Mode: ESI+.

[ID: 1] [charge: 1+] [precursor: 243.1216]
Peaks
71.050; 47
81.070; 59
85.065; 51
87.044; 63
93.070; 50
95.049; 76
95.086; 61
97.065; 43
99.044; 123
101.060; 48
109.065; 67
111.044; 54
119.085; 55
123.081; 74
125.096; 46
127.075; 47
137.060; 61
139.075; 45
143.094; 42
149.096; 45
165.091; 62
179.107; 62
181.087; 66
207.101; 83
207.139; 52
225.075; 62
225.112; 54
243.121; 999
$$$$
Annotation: Mass differences fit H2O to 225.112, 2 H2O to 207.101. By mass alone: 119.085 C9H11+, 101.060 C5H9O2+, 95.086 C7H11+, 93.070 C7H9+, 87.044 C4H7O2+, 85.065 C5H9O+, 81.070 C6H9+, 71.050 C4H7O+. No confident formula. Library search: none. tR 0.7 min.

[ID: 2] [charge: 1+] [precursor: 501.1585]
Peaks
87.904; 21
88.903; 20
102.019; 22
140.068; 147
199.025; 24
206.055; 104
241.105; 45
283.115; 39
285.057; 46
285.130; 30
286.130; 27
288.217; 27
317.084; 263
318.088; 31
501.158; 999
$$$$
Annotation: C20H30NaO13+; most likely C20H30O13 as [M+Na]+. No structure assigned. Class: Organooxygen compounds. A better scan would help confirm this. Confidence 0.92. tR 0.7 min.
Peak assignments: 501.158: C20H30NaO13+ precursor | 317.084: C11H18NaO9+ loss of C9H12O4 | 285.130: C12H22NaO6+ | 285.057: C10H14NaO8+ | 283.115: C12H20NaO6+ | 241.105: C10H18NaO5+ | 206.055: C9H11NaO4+• | 199.025: C8H7O6+

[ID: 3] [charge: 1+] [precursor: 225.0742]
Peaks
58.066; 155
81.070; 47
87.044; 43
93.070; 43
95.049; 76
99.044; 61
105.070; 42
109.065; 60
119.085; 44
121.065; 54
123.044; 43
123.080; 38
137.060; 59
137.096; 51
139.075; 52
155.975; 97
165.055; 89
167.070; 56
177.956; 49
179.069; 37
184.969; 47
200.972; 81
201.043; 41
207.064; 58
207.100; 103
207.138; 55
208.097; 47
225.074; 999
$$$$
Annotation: C9H14NaO5+; most likely C9H14O5 as [M+Na]+. No structure assigned. A better scan would help confirm this. Confidence 0.73. tR 0.7 min.
Peak assignments: 225.074: C9H14NaO5+ precursor | 207.064: C9H12NaO4+ loss of H2O | 179.069: C8H12NaO3+ loss of CH2O2 | 167.070: C9H11O3+ loss of H3NaO2 | 165.055: C9H9O3+ loss of H5NaO2 | 139.075: C8H11O2+ loss of CH3NaO3 | 137.060: C8H9O2+ loss of CH5NaO3 | 123.044: C7H7O2+ loss of C2H7NaO3 | 121.065: C8H9O+ loss of CH5NaO4 | 109.065: C7H9O+ loss of C2H5NaO4 | 105.070: C8H9+ loss of CH5NaO5 | 99.044: C5H7O2+ loss of C4H7NaO3 | 95.049: C6H7O+ loss of C3H7NaO4 | 93.070: C7H9+ loss of C2H5NaO5 | 87.044: C4H7O2+ loss of C5H7NaO3 | 81.070: C6H9+ loss of C3H5NaO5

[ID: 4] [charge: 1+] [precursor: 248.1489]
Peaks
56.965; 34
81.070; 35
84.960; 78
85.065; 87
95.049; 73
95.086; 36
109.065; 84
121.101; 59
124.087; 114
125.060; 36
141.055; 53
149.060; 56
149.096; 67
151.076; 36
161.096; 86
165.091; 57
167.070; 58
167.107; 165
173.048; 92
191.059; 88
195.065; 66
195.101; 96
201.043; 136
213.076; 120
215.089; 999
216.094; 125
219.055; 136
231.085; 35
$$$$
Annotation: Tentative composition C11H22NO5+. A better scan would help confirm this. Much of the strong signal is not assigned to this ion. tR 0.7 min.

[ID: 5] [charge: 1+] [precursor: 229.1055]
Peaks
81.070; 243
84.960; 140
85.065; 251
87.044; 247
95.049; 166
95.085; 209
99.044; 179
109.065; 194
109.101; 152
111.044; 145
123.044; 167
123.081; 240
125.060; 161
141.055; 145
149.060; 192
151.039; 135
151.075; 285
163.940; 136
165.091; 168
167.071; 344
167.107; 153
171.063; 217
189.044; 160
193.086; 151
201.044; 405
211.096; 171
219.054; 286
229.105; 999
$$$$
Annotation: C9H18NaO5+; most likely C9H18O5 as [M+Na]+. No structure assigned. A better scan would help confirm this. Confidence 0.83. tR 0.7 min.
Peak assignments: 229.105: C9H18NaO5+ precursor | 171.063: C6H12NaO4+ loss of C3H6O | 151.075: C9H11O2+ loss of H7NaO3 | 141.055: C7H9O3+ loss of C2H9NaO2 | 125.060: C7H9O2+ loss of C2H9NaO3 | 123.044: C7H7O2+ loss of C2H11NaO3 | 111.044: C6H7O2+ loss of C3H11NaO3 | 109.101: C8H13+ loss of CH5NaO5 | 109.065: C7H9O+ loss of C2H9NaO4 | 99.044: C5H7O2+ loss of C4H11NaO3 | 95.085: C7H11+ loss of C2H7NaO5 | 95.049: C6H7O+ loss of C3H11NaO4 | 87.044: C4H7O2+ loss of C5H11NaO3 | 85.065: C5H9O+ loss of C4H9NaO4 | 81.070: C6H9+ loss of C3H9NaO5

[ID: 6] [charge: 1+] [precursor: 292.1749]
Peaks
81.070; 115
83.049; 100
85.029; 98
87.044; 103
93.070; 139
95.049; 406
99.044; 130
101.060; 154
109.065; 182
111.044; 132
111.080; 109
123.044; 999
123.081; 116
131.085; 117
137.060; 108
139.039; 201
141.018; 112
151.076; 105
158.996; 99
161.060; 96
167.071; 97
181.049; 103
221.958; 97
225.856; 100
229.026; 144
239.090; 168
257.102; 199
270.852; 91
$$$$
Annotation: By mass alone: 131.085 C10H11+, 109.065 C7H9O+, 93.070 C7H9+, 87.044 C4H7O2+, 85.029 C4H5O2+, 81.070 C6H9+. No confident formula. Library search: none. tR 0.7 min.

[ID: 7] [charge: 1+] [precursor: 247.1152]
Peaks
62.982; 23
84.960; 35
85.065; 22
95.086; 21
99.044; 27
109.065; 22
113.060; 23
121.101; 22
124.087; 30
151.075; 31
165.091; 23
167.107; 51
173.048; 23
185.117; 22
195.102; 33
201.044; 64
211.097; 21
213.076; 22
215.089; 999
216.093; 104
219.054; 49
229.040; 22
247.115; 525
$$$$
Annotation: Tentative composition C9H20NaO6+. A better scan would help confirm this. Confidence 0.77. tR 0.7 min.
Peak assignments: 247.115: C9H20NaO6+ precursor | 215.089: C8H16NaO5+ loss of CH4O

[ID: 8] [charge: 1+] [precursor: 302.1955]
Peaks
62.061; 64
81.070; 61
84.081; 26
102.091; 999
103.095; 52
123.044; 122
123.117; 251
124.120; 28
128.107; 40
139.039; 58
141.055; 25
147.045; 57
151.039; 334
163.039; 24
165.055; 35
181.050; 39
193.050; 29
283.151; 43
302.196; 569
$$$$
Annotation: [M+H]+ of C15H27NO5, probably CC1(C)CC(OC(=O)CCC(=O)O)CC(C)(C)N1CCO. Confidence 0.71. tR 0.7 min.
Ranked candidates for C15H27NO5 [M+H]+: 71% CC1(C)CC(OC(=O)CCC(=O)O)CC(C)(C)N1CCO | 29% not listed
Peak assignments: 302.196: C15H28NO5+ precursor | 151.039: C8H7O3+ loss of C7H21NO2 | 147.045: C9H7O2+ loss of C6H21NO3 | 139.039: C7H7O3+ loss of C8H21NO2 | 123.117: C9H15+ loss of C6H13NO5 | 123.044: C7H7O2+ loss of C8H21NO3 | 102.091: C5H12NO+ | 81.070: C6H9+ | 62.061: C2H8NO+

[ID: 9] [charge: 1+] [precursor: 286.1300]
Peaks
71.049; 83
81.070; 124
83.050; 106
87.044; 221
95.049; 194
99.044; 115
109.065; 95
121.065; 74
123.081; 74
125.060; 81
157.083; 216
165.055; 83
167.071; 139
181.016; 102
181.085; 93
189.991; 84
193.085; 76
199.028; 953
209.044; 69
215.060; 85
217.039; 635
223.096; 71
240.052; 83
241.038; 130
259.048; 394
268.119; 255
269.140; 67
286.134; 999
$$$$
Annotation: Mass differences fit H2O to 268.119, C8H13NO5 to 83.050. By mass alone: 125.060 C7H9O2+, 87.044 C4H7O2+, 83.050 C5H7O+, 81.070 C6H9+. No confident formula. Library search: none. tR 0.7 min.

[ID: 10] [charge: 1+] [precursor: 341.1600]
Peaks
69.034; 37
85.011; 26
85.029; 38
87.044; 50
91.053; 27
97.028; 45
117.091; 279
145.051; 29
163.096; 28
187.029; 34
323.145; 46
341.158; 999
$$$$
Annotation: By mass alone: 87.044 C4H7O2+, 85.029 C4H5O2+, 69.034 C4H5O+. Candidate ion formulas, none certain: C18H21N4O3+ (score 0.47, explains 78%). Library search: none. tR 0.7 min.

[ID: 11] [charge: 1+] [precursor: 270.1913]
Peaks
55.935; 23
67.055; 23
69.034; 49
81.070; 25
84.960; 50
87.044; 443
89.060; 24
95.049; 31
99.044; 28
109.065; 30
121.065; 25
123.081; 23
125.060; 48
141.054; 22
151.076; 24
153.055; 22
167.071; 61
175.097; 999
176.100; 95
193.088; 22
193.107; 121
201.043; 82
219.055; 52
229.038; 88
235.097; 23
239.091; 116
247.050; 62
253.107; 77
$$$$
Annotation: Tentative composition C11H28NO6+. Confidence 0.65. tR 0.8 min.
Peak assignments: 193.107: C8H17O5+ loss of C3H11NO | 175.097: C8H15O4+ loss of C3H13NO2 | 125.060: C7H9O2+ loss of C4H19NO4 | 87.044: C4H7O2+ loss of C7H21NO4 | 69.034: C4H5O+

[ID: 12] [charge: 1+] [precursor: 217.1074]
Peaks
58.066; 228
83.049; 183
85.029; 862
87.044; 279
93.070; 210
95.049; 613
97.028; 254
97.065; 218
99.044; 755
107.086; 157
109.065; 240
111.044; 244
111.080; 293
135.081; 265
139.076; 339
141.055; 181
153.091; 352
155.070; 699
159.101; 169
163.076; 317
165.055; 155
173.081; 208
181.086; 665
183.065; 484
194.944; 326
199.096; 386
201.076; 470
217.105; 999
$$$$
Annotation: Tentative composition C9H14N4NaO+. A better scan would help confirm this. tR 0.8 min.

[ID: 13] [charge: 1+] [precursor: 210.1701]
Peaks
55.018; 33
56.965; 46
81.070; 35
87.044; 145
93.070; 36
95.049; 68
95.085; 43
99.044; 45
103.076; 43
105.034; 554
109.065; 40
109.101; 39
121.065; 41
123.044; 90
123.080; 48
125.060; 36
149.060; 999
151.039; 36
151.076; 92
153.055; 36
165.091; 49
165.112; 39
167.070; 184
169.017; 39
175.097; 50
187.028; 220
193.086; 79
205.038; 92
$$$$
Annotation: Tentative composition C9H24NO4+. The call may need more than this one scan. Much of the strong signal is not assigned to this ion. tR 0.8 min.

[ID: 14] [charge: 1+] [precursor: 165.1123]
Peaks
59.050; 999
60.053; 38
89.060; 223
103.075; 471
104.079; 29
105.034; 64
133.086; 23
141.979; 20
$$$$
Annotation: [M+H]+ of C7H16O4, probably Triethylene glycol monomethyl ether, COCCOCCOCCO. Class: Organooxygen compounds. Confidence 0.74. tR 0.8 min.
Ranked candidates for C7H16O4 [M+H]+: 74% Triethylene glycol monomethyl ether, COCCOCCOCCO | 26% not listed
Peak assignments: 103.075: C5H11O2+ (*CCOCCOC) | 89.060: C4H9O2+ loss of C3H8O2 | 59.050: C3H7O+ loss of C4H10O3

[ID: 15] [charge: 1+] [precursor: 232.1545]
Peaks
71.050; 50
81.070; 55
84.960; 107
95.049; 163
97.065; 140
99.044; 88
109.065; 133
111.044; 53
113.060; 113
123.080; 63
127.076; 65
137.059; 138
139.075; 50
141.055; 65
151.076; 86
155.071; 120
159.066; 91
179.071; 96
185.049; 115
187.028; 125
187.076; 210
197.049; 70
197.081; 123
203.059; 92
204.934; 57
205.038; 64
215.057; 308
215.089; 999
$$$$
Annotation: C11H22NO4+; most likely C11H18O4 as [M+NH4]+. No structure assigned. Much of the strong signal is not assigned to this ion. tR 0.8 min.

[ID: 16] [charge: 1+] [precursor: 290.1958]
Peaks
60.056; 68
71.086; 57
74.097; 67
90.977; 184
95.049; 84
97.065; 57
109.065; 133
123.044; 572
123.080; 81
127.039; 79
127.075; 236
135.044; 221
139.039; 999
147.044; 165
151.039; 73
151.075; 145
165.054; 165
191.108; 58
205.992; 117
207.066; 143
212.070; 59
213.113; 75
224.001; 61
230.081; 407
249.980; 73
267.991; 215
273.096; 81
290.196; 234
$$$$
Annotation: Tentative composition C14H28NO5+. A better scan would help confirm this. Confidence 0.80. tR 0.8 min.
Peak assignments: 290.196: C14H28NO5+ precursor | 213.113: C11H17O4+ loss of C3H11NO | 191.108: C12H15O2+ loss of C2H13NO3 | 151.075: C9H11O2+ loss of C5H17NO3 | 151.039: C8H7O3+ loss of C6H21NO2 | 147.044: C9H7O2+ loss of C5H21NO3 | 139.039: C7H7O3+ loss of C7H21NO2 | 135.044: C8H7O2+ loss of C6H21NO3 | 127.075: C7H11O2+ loss of C7H17NO3 | 127.039: C6H7O3+ loss of C8H21NO2 | 123.044: C7H7O2+ loss of C7H21NO3 | 109.065: C7H9O+ loss of C7H19NO4 | 97.065: C6H9O+ loss of C8H19NO4 | 95.049: C6H7O+ loss of C8H21NO4 | 74.097: C4H12N+ | 71.086: C5H11+

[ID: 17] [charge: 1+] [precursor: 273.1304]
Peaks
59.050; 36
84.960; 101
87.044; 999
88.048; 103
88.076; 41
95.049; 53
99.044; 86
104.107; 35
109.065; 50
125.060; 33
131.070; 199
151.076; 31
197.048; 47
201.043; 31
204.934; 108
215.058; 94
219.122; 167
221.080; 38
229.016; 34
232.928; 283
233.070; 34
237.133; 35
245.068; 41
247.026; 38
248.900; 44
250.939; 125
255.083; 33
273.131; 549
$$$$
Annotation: Tentative composition C11H22NaO6+. Another ion of the same compound would help confirm this. Confidence 0.77. tR 0.8 min.
Peak assignments: 273.131: C11H22NaO6+ precursor | 219.122: C10H19O5+ loss of CH3NaO | 131.070: C6H11O3+ loss of C5H11NaO3 | 109.065: C7H9O+ loss of C4H13NaO5 | 99.044: C5H7O2+ loss of C6H15NaO4 | 95.049: C6H7O+ loss of C5H15NaO5 | 87.044: C4H7O2+ loss of C7H15NaO4

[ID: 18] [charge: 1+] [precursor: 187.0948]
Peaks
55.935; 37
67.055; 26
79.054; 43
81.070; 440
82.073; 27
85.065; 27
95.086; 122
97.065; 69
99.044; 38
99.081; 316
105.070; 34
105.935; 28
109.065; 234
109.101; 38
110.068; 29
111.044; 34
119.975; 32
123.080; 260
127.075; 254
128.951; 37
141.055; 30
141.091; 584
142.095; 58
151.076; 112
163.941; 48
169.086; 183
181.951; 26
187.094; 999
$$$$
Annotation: By mass alone: 109.101 C8H13+, 95.086 C7H11+, 81.070 C6H9+, 79.054 C6H7+. No confident formula. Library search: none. tR 0.8 min.

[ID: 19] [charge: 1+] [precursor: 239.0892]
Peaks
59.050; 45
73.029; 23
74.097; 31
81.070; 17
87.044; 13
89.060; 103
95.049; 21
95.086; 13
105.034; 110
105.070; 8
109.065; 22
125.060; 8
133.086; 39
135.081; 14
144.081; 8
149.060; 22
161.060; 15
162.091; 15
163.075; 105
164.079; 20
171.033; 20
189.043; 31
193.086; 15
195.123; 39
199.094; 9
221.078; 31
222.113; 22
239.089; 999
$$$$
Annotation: Tentative composition C10H16NaO5+. A better scan would help confirm this. Confidence 0.80. tR 0.8 min.
Peak assignments: 239.089: C10H16NaO5+ precursor | 221.078: C10H14NaO4+ loss of H2O | 163.075: C10H11O2+ loss of H5NaO3 | 161.060: C10H9O2+ loss of H7NaO3 | 149.060: C9H9O2+ loss of CH7NaO3 | 135.081: C9H11O+ loss of CH5NaO4 | 133.086: C6H13O3+ loss of C4H3NaO2 | 125.060: C7H9O2+ loss of C3H7NaO3 | 109.065: C7H9O+ loss of C3H7NaO4 | 105.070: C8H9+ loss of C2H7NaO5 | 105.034: C7H5O+ loss of C3H11NaO4 | 95.086: C7H11+ loss of C3H5NaO5 | 95.049: C6H7O+ loss of C4H9NaO4 | 89.060: C4H9O2+ loss of C6H7NaO3 | 87.044: C4H7O2+ loss of C6H9NaO3 | 81.070: C6H9+ loss of C4H7NaO5 | 73.029: C3H5O2+ loss of C7H11NaO3 | 59.050: C3H7O+ loss of C7H9NaO4

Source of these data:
Source: Homo sapiens
Acquired on: Q Exactive
Time: day 8
Extract: ethanol-water (9:1)
Material: arm skin swab
Method: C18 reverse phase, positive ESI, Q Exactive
